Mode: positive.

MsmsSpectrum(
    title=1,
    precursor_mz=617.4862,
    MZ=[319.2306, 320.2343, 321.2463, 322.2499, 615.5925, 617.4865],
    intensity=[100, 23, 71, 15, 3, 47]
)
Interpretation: Ranked ion formulas (unconfirmed): C38H65O6+ (score 0.09, explains 85%). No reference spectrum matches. tR 8.6 min.

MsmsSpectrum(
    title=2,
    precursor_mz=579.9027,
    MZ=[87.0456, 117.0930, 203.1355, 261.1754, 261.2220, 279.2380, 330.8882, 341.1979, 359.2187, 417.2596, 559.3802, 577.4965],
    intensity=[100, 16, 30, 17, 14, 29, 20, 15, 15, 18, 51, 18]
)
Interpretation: Small ions: 117.0930 C6H13O2+, 87.0456 C4H7O2+. No formula scored well. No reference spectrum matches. tR 8.8 min.

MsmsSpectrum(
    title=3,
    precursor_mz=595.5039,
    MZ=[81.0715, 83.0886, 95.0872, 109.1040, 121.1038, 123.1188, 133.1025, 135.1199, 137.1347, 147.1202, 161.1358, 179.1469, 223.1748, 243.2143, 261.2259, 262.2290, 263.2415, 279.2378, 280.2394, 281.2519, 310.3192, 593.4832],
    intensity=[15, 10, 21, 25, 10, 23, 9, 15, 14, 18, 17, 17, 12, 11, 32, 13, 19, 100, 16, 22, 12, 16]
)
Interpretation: Small ions: 137.1347 C10H17+, 133.1025 C10H13+, 123.1188 C9H15+, 95.0872 C7H11+, 81.0715 C6H9+. No formula scored well. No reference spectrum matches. tR 8.7 min.

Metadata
Source: Mus musculus
Acquired on: maXis
Preparation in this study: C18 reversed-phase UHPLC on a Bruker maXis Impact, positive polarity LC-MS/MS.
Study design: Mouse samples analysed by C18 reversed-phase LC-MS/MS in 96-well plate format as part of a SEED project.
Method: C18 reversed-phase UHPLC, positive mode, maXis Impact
Study: SEED - select analysis files
Keywords: SEED
Accession: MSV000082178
